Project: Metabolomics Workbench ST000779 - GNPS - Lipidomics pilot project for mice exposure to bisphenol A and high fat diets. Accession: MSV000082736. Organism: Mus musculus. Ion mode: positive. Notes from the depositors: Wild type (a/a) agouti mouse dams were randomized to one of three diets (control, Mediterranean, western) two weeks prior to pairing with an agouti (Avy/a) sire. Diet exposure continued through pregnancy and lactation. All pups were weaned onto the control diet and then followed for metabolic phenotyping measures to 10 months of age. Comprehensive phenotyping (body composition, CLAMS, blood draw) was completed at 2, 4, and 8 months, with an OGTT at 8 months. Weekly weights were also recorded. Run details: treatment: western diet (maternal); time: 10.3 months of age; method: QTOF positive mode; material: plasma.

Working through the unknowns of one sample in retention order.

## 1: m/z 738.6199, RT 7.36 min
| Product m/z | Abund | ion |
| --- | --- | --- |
| 589.5569 | 999 | C39H73O3+ loss of C5H11NO4 |
| 730.5763 | 697 |  |
| 738.6246 | 281 | C44H84NO7+ precursor |
| 579.5360 | 109 | C37H71O4+ loss of C7H13NO3 |
| 264.2687 | 48 | C18H34N+ |
| 694.5480 | 22 |  |
| 558.5586 | 19 |  |
| 587.7037 | 13 |  |
| 306.2811 | 11 |  |
Annotation: Tentative composition C44H84NO7+. Another ion of the same compound would help confirm this. Estimated probability 0.51.

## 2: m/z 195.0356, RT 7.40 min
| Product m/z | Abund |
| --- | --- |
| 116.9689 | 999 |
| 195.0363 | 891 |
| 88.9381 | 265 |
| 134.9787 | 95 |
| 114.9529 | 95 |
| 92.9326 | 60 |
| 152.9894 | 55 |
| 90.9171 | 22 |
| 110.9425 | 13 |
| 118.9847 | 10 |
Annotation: Reads as inorganic or metal-containing ion. Estimated probability 0.80.

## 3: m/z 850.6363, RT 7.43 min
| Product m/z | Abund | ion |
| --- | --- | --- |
| 782.5726 | 999 | C42H81NNaO10+ loss of C5H8 |
| 850.6358 | 626 | C47H89NNaO10+ precursor |
| 184.0735 | 166 |  |
| 764.6328 | 122 |  |
| 602.5867 | 37 |  |
| 723.4935 | 34 |  |
| 599.5037 | 19 |  |
| 641.5812 | 18 |  |
| 584.5810 | 16 |  |
| 577.5171 | 14 |  |
| 262.2540 | 13 |  |
| 546.3507 | 10 |  |
Annotation: Tentative composition C47H89NNaO10+. Another ion of the same compound would help confirm this. Estimated probability 0.61.

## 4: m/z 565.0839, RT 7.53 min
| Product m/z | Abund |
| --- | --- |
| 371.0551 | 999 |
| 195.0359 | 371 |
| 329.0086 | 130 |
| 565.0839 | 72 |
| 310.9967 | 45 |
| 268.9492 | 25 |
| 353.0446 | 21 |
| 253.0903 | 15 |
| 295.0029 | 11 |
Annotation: Formula candidates: C16H27N2O16P2+ (100% of fragment height). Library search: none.

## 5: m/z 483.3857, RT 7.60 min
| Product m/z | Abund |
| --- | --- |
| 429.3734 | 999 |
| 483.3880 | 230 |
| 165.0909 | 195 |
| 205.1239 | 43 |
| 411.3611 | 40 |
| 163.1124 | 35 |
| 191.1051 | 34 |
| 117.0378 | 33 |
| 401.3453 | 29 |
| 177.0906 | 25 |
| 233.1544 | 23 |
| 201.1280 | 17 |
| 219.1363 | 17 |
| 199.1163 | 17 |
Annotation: Formula candidates: C29H55O3S+ (73% of fragment height). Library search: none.

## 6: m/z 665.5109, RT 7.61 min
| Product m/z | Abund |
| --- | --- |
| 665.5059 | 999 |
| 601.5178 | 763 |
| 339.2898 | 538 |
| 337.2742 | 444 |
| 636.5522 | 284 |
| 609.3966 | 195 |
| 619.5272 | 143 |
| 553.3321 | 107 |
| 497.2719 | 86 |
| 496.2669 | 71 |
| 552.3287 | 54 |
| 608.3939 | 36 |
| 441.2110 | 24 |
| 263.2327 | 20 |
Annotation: Formula candidates: C38H69N2O7+ (48% of fragment height). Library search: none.

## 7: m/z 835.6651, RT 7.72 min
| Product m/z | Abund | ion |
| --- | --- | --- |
| 835.6647 | 999 | C47H93N2NaO6P+ precursor |
| 776.5928 | 272 | C44H84NNaO6P+ loss of C3H9N |
| 652.6005 | 134 |  |
| 830.5995 | 33 |  |
| 819.6560 | 25 |  |
| 815.6962 | 15 |  |
| 833.0234 | 15 |  |
Annotation: Likely the lipid SM 42:2;O2 (C47H93N2O6P, [M+Na]+). Estimated probability 0.81.

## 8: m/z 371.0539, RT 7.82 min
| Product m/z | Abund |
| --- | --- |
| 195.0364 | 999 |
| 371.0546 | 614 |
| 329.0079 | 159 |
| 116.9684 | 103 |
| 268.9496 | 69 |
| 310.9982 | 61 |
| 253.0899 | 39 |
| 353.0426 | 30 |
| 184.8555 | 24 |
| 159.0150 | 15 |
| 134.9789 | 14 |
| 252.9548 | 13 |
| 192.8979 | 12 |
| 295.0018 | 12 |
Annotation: Reads as metal adduct ion. Estimated probability 0.78.

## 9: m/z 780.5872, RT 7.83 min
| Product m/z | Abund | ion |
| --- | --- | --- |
| 780.5881 | 999 | C45H83NO7P+ precursor |
| 756.5904 | 370 |  |
| 420.3242 | 221 | C22H47NO4P+ |
| 361.2744 | 165 | C23H37O3+ |
| 337.2742 | 149 | C21H37O3+ |
| 686.5707 | 64 |  |
| 639.5718 | 63 | C43H75O3+ loss of C2H8NO4P |
| 339.2891 | 54 | C21H39O3+ |
| 615.5702 | 45 | C41H75O3+ loss of C4H8NO4P |
| 597.4850 | 25 | C32H70O7P+ loss of C13H13N |
| 721.4858 | 17 |  |
| 322.3471 | 15 | C22H44N+ |
| 662.5760 | 14 |  |
| 627.5299 | 14 |  |
Annotation: Ion formula C45H83NO7P+; adduct and structure open. Likely class: Glycerophospholipids. Estimated probability 0.99.

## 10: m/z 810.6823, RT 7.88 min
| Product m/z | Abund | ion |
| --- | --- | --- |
| 792.6734 | 999 | C48H90NO7+ loss of H2O |
| 630.6195 | 471 | C42H80NO2+ loss of C6H12O6 |
| 616.1781 | 253 |  |
| 264.2689 | 242 | C18H34N+ |
| 766.6577 | 226 | C46H88NO7+ loss of C2H4O |
| 184.0731 | 217 | C9H12O4+• |
| 612.6075 | 134 | C42H78NO+ loss of C6H14O7 |
| 648.6304 | 77 | C42H82NO3+ loss of C6H10O5 |
| 669.6108 | 56 |  |
| 751.5239 | 46 |  |
| 627.5333 | 25 |  |
| 282.2785 | 23 |  |
| 614.6240 | 22 |  |
| 751.5746 | 20 |  |
Annotation: Tentatively the lipid HexCer 42:2;O2 (C48H91NO8, [M+H]+). Estimated probability 0.54.

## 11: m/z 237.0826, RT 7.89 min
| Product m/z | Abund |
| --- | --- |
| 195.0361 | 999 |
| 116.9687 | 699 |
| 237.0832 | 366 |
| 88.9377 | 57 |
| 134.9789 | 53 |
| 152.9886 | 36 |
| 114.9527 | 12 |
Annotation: Reads as calcium adduct ion (CaC8H21O3S+). Estimated probability 0.93.

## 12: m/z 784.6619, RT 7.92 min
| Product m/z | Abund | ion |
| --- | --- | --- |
| 782.5815 | 999 |  |
| 641.5883 | 384 | C43H77O3+ loss of C3H13NO5 |
| 643.6024 | 323 | C43H79O3+ loss of C3H11NO5 |
| 766.6558 | 229 | C46H88NO7+ loss of H2O |
| 184.0738 | 197 | C9H12O4+• |
| 617.5148 | 158 |  |
| 604.6029 | 103 | C40H78NO2+ loss of C6H12O6 |
| 723.4937 | 47 |  |
| 264.2688 | 46 | C18H34N+ |
| 725.5076 | 32 |  |
| 586.5910 | 30 |  |
| 599.4976 | 25 |  |
| 391.3196 | 18 |  |
| 782.1099 | 14 |  |
Annotation: Ion formula C46H90NO8+; adduct and structure open. Estimated probability 0.91.

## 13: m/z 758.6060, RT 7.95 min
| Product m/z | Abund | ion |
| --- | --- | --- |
| 694.5629 | 999 |  |
| 617.5878 | 519 | C41H77O3+ loss of C2H8NO4P |
| 579.5349 | 453 | C37H71O4+ loss of C6H14NO3P |
| 693.5549 | 449 |  |
| 184.0736 | 387 | C5H15NO4P+ |
| 634.4799 | 117 | C34H69NO7P+ loss of C9H16 |
| 694.4969 | 79 |  |
| 693.4987 | 75 |  |
| 633.4785 | 64 |  |
| 339.2220 | 43 |  |
| 321.2120 | 37 |  |
| 653.5770 | 26 |  |
| 340.2235 | 20 |  |
| 322.2135 | 19 |  |
Annotation: Tentative composition C43H85NO7P+. Estimated probability 0.71.

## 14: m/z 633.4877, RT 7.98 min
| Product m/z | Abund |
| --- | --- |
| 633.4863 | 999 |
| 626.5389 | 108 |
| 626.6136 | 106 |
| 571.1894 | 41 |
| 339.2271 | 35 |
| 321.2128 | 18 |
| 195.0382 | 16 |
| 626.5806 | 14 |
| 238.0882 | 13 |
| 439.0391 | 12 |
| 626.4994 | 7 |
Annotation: Tentative composition C37H70KO5+. Another ion of the same compound would help confirm this.

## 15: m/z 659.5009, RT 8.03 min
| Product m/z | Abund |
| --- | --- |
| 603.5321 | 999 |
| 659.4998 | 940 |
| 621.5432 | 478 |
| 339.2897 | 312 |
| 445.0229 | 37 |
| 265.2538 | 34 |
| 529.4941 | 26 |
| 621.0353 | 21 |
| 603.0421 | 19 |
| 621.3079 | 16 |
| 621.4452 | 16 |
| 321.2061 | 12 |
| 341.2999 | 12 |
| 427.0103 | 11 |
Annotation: Ion formula C39H72KO5+; adduct and structure open. Another ion of the same compound would help confirm this.

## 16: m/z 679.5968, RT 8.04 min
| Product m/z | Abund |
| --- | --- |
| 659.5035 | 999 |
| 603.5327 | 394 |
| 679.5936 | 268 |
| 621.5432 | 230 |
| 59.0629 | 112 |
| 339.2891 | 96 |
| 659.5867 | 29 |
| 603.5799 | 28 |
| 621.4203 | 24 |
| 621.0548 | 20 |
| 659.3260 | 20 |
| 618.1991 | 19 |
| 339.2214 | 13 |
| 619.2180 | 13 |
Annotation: Reads as inorganic or metal-containing ion. Estimated probability 0.80.

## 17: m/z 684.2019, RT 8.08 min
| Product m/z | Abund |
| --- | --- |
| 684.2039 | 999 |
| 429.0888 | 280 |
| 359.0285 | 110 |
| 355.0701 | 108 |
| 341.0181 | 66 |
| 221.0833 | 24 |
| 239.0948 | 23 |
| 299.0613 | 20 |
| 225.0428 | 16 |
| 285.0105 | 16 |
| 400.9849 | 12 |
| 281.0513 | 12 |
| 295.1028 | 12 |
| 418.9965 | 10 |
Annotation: Reads as siloxane background ion. Estimated probability 0.95.

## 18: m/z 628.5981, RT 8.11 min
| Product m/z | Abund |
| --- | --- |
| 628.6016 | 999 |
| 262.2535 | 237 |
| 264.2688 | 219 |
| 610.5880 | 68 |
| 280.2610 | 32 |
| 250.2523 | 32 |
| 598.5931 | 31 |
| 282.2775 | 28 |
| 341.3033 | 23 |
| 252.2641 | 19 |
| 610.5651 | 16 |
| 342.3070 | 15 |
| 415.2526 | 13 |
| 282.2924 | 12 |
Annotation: Precursor loses H2O to 610.5880. Formula candidates: C37H78N3O4+ (56% of fragment height). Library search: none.

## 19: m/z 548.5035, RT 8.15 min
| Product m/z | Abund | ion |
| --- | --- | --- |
| 475.4144 | 999 | C31H55O3+ loss of C4H11N |
| 419.3515 | 810 | C27H47O3+ loss of C8H19N |
| 548.5036 | 506 | C35H66NO3+ precursor |
| 149.0595 | 330 | C9H9O2+ |
| 167.0695 | 187 | C9H11O3+ |
| 531.4768 | 93 | C35H63O3+ loss of NH3 |
| 163.1107 | 77 |  |
| 107.0507 | 59 |  |
| 219.1742 | 37 |  |
| 205.1219 | 33 |  |
| 306.1455 | 17 |  |
| 305.1385 | 13 |  |
Annotation: [M+NH4]+ of C35H62O3; probably Irganox 1076, CCCCCCCCCCCCCCCCCCOC(=O)CCc1cc(C(C)(C)C)c(O)c(C(C)(C)C)c1 or a near isomer. Likely class: Fatty Acyls. Estimated probability 0.77.
Ranked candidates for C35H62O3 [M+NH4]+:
  Irganox 1076, CCCCCCCCCCCCCCCCCCOC(=O)CCc1cc(C(C)(C)C)c(O)c(C(C)(C)C)c1 0.77
  octadecyl 3-(2,3-ditert-butyl-4-hydroxyphenyl)propanoate, CCCCCCCCCCCCCCCCCCOC(=O)CCc1ccc(O)c(C(C)(C)C)c1C(C)(C)C 0.03
  none of these 0.20

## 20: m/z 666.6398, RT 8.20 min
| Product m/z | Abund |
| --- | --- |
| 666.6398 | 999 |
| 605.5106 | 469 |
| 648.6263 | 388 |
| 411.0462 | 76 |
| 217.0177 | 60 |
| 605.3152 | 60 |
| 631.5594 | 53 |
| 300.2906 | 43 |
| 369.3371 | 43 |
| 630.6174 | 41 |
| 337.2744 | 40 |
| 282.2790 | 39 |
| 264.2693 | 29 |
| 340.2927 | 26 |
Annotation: Ion formula C42H84NO4+; adduct and structure open.

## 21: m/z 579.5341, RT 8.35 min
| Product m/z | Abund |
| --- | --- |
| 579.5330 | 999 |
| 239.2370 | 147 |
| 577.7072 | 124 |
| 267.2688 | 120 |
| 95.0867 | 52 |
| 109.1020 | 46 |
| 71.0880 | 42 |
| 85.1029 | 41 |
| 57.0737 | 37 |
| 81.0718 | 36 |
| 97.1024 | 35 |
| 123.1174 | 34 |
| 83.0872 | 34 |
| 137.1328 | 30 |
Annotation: By mass alone: 137.1328 C10H17+, 123.1174 C9H15+, 109.1020 C8H13+. Formula: undetermined. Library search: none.

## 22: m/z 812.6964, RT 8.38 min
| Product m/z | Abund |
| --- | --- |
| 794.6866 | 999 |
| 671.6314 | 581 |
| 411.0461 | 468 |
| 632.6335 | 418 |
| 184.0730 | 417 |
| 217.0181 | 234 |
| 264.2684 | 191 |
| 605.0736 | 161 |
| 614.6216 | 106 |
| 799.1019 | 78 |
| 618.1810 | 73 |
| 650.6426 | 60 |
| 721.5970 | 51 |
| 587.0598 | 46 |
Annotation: Precursor loses H2O to 794.6866, C6H12O6 to 632.6335. Formula: undetermined. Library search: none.

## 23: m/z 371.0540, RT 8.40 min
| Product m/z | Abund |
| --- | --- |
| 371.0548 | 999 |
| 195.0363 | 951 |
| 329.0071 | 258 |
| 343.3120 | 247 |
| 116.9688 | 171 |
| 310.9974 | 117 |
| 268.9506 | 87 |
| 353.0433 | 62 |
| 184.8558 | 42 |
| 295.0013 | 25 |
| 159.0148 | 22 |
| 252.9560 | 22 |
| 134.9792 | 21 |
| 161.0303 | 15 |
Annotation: Reads as metal adduct ion. Estimated probability 0.78.

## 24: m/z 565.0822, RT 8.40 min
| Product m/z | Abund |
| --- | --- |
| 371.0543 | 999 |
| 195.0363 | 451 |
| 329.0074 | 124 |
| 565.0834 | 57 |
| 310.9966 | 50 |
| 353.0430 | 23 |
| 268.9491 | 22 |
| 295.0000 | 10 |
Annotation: Formula candidates: C16H27N2O16P2+ (100% of fragment height). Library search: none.

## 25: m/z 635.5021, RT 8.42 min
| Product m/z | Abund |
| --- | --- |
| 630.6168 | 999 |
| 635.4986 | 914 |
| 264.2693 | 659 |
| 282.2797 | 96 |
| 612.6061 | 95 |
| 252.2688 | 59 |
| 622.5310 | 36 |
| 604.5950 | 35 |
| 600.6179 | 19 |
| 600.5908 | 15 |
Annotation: Ion formula C37H72KO5+; adduct and structure open. Another ion of the same compound would help confirm this. Some main peaks are unassigned, so the spectrum may be mixed.

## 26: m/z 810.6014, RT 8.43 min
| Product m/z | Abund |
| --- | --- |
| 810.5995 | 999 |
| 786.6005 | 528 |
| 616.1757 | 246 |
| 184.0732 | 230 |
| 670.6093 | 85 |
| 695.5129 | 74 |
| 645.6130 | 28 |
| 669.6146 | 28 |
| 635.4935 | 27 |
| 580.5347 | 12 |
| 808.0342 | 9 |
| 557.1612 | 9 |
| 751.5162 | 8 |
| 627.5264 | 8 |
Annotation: Tentative composition C46H85NO8P+.

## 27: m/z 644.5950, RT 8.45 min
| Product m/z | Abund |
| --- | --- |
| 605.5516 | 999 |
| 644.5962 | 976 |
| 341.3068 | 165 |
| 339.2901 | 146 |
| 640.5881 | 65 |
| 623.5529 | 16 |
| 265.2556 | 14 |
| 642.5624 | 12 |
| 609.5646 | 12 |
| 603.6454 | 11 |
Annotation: Tentative composition C40H79NNaO3+.

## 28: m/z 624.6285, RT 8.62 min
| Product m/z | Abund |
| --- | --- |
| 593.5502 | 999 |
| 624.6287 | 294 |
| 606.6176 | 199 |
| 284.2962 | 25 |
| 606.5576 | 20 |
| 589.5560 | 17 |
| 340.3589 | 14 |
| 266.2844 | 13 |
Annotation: Ion formula C40H82NO3+; adduct and structure open. Some main peaks are unassigned, so the spectrum may be mixed.

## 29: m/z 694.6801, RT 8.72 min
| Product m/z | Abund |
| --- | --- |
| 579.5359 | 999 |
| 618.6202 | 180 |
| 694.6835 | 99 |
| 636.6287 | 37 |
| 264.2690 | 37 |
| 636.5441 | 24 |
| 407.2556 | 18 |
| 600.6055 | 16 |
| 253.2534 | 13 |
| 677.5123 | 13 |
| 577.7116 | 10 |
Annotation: Formula candidates: C43H88N3O3+ (80% of fragment height). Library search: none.
